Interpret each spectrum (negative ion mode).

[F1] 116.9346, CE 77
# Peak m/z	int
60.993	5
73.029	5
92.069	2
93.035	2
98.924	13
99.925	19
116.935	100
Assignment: Likely inorganic or metal-containing ion. (p = 0.80) The spectrum may be mixed. It comes off at 24.3 min.

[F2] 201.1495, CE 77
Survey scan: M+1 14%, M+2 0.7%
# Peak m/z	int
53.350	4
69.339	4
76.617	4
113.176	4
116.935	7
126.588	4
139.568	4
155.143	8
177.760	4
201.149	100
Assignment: Composition C11H21O3-; not identified further. It comes off at 24.3 min.

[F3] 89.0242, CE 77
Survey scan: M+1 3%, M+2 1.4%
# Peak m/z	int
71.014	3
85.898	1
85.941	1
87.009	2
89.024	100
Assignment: [M-H]- of C3H6O3; a weak lead is Dihydroxyacetone, O=C(CO)CO or something close to it. It comes off at 24.3 min.

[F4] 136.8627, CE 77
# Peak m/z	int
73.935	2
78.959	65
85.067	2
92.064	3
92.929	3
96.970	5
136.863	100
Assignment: Likely inorganic or metal-containing ion. (p = 0.80). It comes off at 24.3 min.

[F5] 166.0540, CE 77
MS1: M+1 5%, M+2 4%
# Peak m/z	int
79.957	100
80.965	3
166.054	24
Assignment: C5H12NO3S-; most likely C5H13NO3S as [M-H]-. No structure assigned. (p = 0.82). It comes off at 24.3 min.

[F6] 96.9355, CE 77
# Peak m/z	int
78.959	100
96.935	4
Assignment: Likely inorganic or metal-containing ion. (p = 0.80) The spectrum may be mixed. It comes off at 24.3 min.

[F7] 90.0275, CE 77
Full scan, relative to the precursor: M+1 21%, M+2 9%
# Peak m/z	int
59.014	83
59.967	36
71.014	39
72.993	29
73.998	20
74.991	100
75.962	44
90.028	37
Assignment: Unknown. It comes off at 24.4 min.

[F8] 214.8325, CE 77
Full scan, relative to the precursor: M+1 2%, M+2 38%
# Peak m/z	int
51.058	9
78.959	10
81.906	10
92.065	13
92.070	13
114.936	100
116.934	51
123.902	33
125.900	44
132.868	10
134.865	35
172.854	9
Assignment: Likely inorganic or metal-containing ion. (p = 0.80). It comes off at 24.4 min.

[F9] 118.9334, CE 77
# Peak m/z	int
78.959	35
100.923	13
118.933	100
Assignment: Likely inorganic or metal-containing ion. (p = 0.80). It comes off at 24.5 min.

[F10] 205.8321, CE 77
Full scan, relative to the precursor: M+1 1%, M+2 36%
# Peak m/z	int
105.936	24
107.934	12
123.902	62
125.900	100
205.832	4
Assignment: Likely inorganic or metal-containing ion. (p = 0.80). It comes off at 24.5 min.

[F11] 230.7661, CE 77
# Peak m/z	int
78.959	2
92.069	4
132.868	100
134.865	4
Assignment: Likely inorganic or metal-containing ion. (p = 0.80). It comes off at 24.5 min.

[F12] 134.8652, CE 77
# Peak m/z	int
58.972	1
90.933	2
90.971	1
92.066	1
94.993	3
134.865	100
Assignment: Likely inorganic or metal-containing ion. (p = 0.80). It comes off at 24.6 min.

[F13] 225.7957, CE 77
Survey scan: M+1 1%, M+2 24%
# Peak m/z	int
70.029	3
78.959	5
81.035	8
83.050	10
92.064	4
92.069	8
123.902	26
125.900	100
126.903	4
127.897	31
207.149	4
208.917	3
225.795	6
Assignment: Unknown. It comes off at 24.6 min.

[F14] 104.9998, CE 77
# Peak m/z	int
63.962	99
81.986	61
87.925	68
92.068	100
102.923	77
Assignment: Likely inorganic or metal-containing ion. (p = 0.65). It comes off at 24.7 min.

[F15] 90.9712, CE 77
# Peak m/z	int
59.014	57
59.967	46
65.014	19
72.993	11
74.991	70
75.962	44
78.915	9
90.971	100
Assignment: No confident match or formula. It comes off at 24.8 min.

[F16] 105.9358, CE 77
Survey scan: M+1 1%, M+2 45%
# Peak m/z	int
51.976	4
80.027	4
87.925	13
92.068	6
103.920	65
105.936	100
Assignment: Likely inorganic or metal-containing ion. (p = 0.65). It comes off at 24.8 min.

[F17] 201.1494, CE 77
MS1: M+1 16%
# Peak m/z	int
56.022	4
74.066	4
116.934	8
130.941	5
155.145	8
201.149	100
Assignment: Composition C11H21O3-; not identified further. A better scan would help confirm this. It comes off at 24.8 min.

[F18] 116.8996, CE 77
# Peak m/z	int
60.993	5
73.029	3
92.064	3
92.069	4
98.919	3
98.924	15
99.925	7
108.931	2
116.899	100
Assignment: Likely inorganic or metal-containing ion. (p = 0.80). It comes off at 24.8 min.

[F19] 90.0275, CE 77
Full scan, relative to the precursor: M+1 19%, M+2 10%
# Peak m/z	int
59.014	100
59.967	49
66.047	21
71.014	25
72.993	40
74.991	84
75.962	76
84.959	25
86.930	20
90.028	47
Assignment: No confident match or formula. It comes off at 24.8 min.

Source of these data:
Acquired on: Thermo Q Exactive Orbitrap
Study design: Ovarian cancer cell lines OVCAR-5 and CaOV3 and their carboplatin-resistant derivatives were compared by untargeted metabolomics to find features of chemoresistance. Media-only controls, extraction blanks and pooled QCs were also run.
Run type: pooled QC
Method: MS/MS negative mode
This injection: material: Cultured cells; chromatography: HILIC; SeQuant ZIC-pHILIC (150 x 4.2 mm, 5 um)
Data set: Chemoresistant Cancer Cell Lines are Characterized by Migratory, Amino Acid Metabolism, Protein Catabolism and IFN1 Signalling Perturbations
